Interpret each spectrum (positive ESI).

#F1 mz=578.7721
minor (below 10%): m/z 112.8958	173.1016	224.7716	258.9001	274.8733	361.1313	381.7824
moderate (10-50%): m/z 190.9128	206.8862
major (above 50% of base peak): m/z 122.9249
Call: Reads as inorganic or metal-containing ion. Confidence 0.80. Elutes at 56 s.

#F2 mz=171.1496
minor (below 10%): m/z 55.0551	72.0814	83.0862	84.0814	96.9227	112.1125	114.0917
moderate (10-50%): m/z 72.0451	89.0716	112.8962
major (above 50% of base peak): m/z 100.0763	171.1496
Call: Likely formula C9H18N2O ([M+H]+, ion C9H19N2O+). Confidence 0.90. Elutes at 58 s.
Ranked candidates for C9H18N2O [M+H]+: N-(3-pyrrolidin-1-ylpropyl)acetamide, CC(=O)NCCCN1CCCC1 (in silico) 0.16; other 0.84
Peak formulas, by exact mass: 171.1496 = C9H19N2O+ (precursor); 114.0917 = C6H12NO+; 100.0763 = C5H10NO+; 89.0716 = C3H9N2O+; 83.0862 = C6H11+; 72.0451 = C3H6NO+; 55.0551 = C4H7+

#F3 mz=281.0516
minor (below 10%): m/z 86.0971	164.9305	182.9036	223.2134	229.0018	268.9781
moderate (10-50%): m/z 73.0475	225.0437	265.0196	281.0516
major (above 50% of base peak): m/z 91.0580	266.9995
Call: Reads as siloxane background ion. Confidence 0.95. Elutes at 59 s.

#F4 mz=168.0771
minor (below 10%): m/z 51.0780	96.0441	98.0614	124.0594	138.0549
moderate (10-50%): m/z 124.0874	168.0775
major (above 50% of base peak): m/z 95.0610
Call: Likely Spinacine, O=C(O)C1Cc2[nH]cnc2CN1 (C7H9N3O2, [M+H]+). Class: Carboxylic acids and derivatives. Confidence 0.84. Elutes at 60 s.
Ranked candidates for C7H9N3O2 [M+H]+: Spinacine, O=C(O)C1Cc2[nH]cnc2CN1 0.84; other 0.16
Peak formulas, by exact mass: 168.0775 = C7H10N3O2+ (precursor); 124.0874 = C6H10N3+; 96.0441 = C5H6NO+; 95.0610 = C5H7N2+

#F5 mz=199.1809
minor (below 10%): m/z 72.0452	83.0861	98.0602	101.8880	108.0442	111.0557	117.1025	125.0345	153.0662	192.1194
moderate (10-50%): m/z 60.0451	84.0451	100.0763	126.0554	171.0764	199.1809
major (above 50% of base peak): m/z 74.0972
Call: Likely formula C11H22N2O ([M+H]+, ion C11H23N2O+). Confidence 0.88. Elutes at 62 s.
Ranked candidates for C11H22N2O [M+H]+: 3-cyclohexyl-1,1-diethylurea, CCN(CC)C(=O)NC1CCCCC1 0.20; other 0.80
Peak formulas, by exact mass: 199.1809 = C11H23N2O+ (precursor); 117.1025 = C5H13N2O+; 100.0763 = C5H10NO+; 84.0451 = C4H6NO+; 83.0861 = C6H11+; 74.0972 = C4H12N+; 72.0452 = C3H6NO+; 60.0451 = C2H6NO+

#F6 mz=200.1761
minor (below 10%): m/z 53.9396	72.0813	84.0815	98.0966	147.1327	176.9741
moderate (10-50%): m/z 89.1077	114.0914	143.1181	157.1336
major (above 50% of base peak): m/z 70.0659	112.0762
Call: Likely formula C10H21N3O ([M+H]+, ion C10H22N3O+). Confidence 0.72. Elutes at 68 s.
Peak formulas, by exact mass: 157.1336 = C8H17N2O+; 143.1181 = C7H15N2O+; 114.0914 = C6H12NO+; 112.0762 = C6H10NO+; 98.0966 = C6H12N+; 89.1077 = C4H13N2+; 84.0815 = C5H10N+; 72.0813 = C4H10N+; 70.0659 = C4H8N+

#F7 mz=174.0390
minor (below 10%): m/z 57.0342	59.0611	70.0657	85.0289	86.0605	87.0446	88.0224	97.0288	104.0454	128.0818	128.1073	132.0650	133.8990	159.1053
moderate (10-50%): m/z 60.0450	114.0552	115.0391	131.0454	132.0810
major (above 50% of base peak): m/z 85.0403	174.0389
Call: The ion is C5H5N5NaO+. This ion alone may not settle the call. Elutes at 69 s.

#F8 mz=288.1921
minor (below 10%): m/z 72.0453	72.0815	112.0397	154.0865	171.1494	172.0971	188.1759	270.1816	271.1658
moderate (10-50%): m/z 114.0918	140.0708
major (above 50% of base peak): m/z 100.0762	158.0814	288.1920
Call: [M+H]+ of C13H25N3O4; best candidate, uncertain: N1-succinyl,N8-acetylspermidine, CC(=O)NCCCCNCCCNC(=O)CCC(=O)O. Confidence 0.56. Elutes at 70 s.
Ranked candidates for C13H25N3O4 [M+H]+: N1-succinyl,N8-acetylspermidine, CC(=O)NCCCCNCCCNC(=O)CCC(=O)O 0.56; N1-acetyl,N8-succinylspermidine, CC(=O)NCCCNCCCCNC(=O)CCC(=O)O 0.10; other 0.34
Peak formulas, by exact mass: 288.1920 = C13H26N3O4+ (precursor); 271.1658 = C13H23N2O4+; 270.1816 = C13H24N3O3+; 188.1759 = C9H22N3O+; 172.0971 = C8H14NO3+; 171.1494 = C9H19N2O+; 158.0814 = C7H12NO3+; 140.0708 = C7H10NO2+; 114.0918 = C6H12NO+; 112.0397 = C5H6NO2+; 100.0762 = C5H10NO+; 72.0815 = C4H10N+; 72.0453 = C3H6NO+

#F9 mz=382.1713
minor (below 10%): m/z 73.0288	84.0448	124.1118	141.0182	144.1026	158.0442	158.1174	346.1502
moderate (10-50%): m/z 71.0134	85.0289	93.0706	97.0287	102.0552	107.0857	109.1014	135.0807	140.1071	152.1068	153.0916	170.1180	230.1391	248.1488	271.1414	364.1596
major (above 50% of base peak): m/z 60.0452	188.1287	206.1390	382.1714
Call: Likely formula C15H27NO10 ([M+H]+, ion C15H28NO10+). Confidence 0.88. Elutes at 73 s.
Peak formulas, by exact mass: 382.1714 = C15H28NO10+ (precursor); 346.1502 = C15H24NO8+; 271.1414 = C13H21NO5+•; 230.1391 = C11H20NO4+; 206.1390 = C9H20NO4+; 188.1287 = C9H18NO3+; 170.1180 = C9H16NO2+; 158.1174 = C8H16NO2+; 153.0916 = C9H13O2+; 152.1068 = C9H14NO+; 144.1026 = C7H14NO2+; 141.0182 = C6H5O4+; 140.1071 = C8H14NO+; 135.0807 = C9H11O+; 124.1118 = C8H14N+; 109.1014 = C8H13+; 107.0857 = C8H11+; 102.0552 = C4H8NO2+; 97.0287 = C5H5O2+; 93.0706 = C7H9+; 85.0289 = C4H5O2+; 84.0448 = C4H6NO+; 73.0288 = C3H5O2+; 71.0134 = C3H3O2+; 60.0452 = C2H6NO+

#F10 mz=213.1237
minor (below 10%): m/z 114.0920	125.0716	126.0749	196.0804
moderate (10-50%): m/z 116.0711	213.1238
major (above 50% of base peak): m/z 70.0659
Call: Tentatively Pro-Pro, O=C(O)C1CCCN1C(=O)C1CCCN1 or a related isomer (C10H16N2O3, [M+H]+). Class: Carboxylic acids and derivatives. Confidence 0.60. Elutes at 73 s.
Ranked candidates for C10H16N2O3 [M+H]+: Pro-Pro, O=C(O)C1CCCN1C(=O)C1CCCN1 0.60; other 0.40
Peak formulas, by exact mass: 213.1238 = C10H17N2O3+ (precursor); 116.0711 = C5H10NO2+; 70.0659 = C4H8N+

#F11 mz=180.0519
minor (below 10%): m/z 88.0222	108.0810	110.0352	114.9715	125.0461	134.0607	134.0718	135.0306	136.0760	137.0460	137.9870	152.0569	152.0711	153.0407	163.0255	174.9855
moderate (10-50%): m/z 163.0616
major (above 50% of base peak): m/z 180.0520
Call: The ion is C6H6N5O2+. Elutes at 73 s.

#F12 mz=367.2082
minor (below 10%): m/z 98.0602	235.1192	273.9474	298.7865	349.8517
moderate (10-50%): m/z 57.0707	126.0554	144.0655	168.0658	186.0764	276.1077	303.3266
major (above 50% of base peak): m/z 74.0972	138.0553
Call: Best ion formula, uncertain: C15H31N2O8+. Confidence 0.63. Elutes at 75 s.
Peak formulas, by exact mass: 235.1192 = C10H19O6+; 186.0764 = C8H12NO4+; 168.0658 = C8H10NO3+; 144.0655 = C6H10NO3+; 138.0553 = C7H8NO2+; 126.0554 = C6H8NO2+; 98.0602 = C5H8NO+; 74.0972 = C4H12N+; 57.0707 = C4H9+

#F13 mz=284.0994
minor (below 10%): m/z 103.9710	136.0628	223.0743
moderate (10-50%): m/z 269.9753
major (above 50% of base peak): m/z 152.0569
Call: Likely formula C10H13N5O5 ([M+H]+, ion C10H14N5O5+). Confidence 0.85. Elutes at 76 s.
Ranked candidates for C10H13N5O5 [M+H]+: Guanosine, Nc1nc2c(ncn2C2OC(CO)C(O)C2O)c(=O)[nH]1 0.28; Crotonoside, Nc1nc(O)nc2c1ncn2C1OC(CO)C(O)C1O 0.03; other 0.69
Peak formulas, by exact mass: 152.0569 = C5H6N5O+

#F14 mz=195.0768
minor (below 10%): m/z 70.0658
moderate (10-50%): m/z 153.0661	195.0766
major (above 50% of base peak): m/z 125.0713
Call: Tentatively O=C(O)CC1NC(=O)C2CCCN2C1=O or a related isomer (C9H12N2O4, [M+H-H2O]+). Confidence 0.60. Elutes at 76 s.
Ranked candidates for C9H12N2O4 [M+H-H2O]+: O=C(O)CC1NC(=O)C2CCCN2C1=O 0.60; other 0.40
Peak formulas, by exact mass: 195.0766 = C9H11N2O3+ (precursor); 153.0661 = C7H9N2O2+; 125.0713 = C6H9N2O+; 70.0658 = C4H8N+

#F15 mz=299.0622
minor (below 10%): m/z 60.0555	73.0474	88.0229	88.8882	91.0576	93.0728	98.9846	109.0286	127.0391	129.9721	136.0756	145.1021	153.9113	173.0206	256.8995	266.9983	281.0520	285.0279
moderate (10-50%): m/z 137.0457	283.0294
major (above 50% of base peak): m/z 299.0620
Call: Precursor loses H2O to 281.0520. Small ions: 137.0457 C5H5N4O+, 127.0391 C6H7O3+, 109.0286 C6H5O2+. Formula: undetermined. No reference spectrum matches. Elutes at 76 s.

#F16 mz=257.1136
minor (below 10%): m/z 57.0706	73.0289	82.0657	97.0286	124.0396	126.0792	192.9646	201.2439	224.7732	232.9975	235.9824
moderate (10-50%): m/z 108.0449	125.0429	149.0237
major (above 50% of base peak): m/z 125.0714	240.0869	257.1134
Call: [M+H]+ of C11H16N2O5; best candidate, uncertain: 1-(beta-Ribofuranosyl)-1,4-dihydronicotinamide, NC(=O)C1=CN(C2OC(CO)C(O)C2O)C=CC1. Confidence 0.57. Elutes at 78 s.
Ranked candidates for C11H16N2O5 [M+H]+: 1-(beta-Ribofuranosyl)-1,4-dihydronicotinamide, NC(=O)C1=CN(C2OC(CO)C(O)C2O)C=CC1 0.57; NC(=O)C1=CN(C2(O)COC(CO)C2O)C=CC1 0.03; other 0.40
Peak formulas, by exact mass: 257.1134 = C11H17N2O5+ (precursor); 240.0869 = C11H14NO5+; 149.0237 = C8H5O3+; 125.0714 = C6H9N2O+; 124.0396 = C6H6NO2+; 108.0449 = C6H6NO+; 97.0286 = C5H5O2+; 82.0657 = C5H8N+; 73.0289 = C3H5O2+; 57.0706 = C4H9+

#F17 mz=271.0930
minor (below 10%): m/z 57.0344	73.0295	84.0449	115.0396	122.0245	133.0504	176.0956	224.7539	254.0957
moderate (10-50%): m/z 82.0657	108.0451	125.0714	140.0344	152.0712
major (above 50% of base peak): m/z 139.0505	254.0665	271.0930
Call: [M+H]+ of C11H14N2O6; best candidate, uncertain: 1 Beta-ribofuranosylpyridin-4-one 3-carboxamide, NC(=O)c1cn(C2OC(CO)C(O)C2O)ccc1=O. Confidence 0.51. Elutes at 79 s.
Ranked candidates for C11H14N2O6 [M+H]+: 1 Beta-ribofuranosylpyridin-4-one 3-carboxamide, NC(=O)c1cn(C2OC(CO)C(O)C2O)ccc1=O 0.51; other 0.49
Peak formulas, by exact mass: 271.0930 = C11H15N2O6+ (precursor); 254.0665 = C11H12NO6+; 152.0712 = C8H10NO2+; 140.0344 = C6H6NO3+; 139.0505 = C6H7N2O2+; 133.0504 = C5H9O4+; 125.0714 = C6H9N2O+; 108.0451 = C6H6NO+; 84.0449 = C4H6NO+; 82.0657 = C5H8N+; 73.0295 = C3H5O2+

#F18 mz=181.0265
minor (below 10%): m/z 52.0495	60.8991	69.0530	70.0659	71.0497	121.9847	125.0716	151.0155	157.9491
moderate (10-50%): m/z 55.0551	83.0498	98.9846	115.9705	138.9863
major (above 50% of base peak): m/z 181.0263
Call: Precursor loses CH2O to 151.0155, H3PO4 to 83.0498. Small ions: 83.0498 C5H7O+, 71.0497 C4H7O+. Formula: undetermined. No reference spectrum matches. Elutes at 82 s.

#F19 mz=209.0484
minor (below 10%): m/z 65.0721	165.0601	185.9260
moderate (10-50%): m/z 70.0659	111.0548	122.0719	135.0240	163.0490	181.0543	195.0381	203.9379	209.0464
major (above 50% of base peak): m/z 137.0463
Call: Precursor loses CO to 181.0543. Small ions: 137.0463 C5H5N4O+, 122.0719 C6H8N3+. Formula: undetermined. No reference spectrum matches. Elutes at 82 s.

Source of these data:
Sample origin: Escherichia coli
Acquired on: Q Exactive HF
Sample: treatment: CutA protein flow injection; extract: 80% methanol; genotype: wild type
Study: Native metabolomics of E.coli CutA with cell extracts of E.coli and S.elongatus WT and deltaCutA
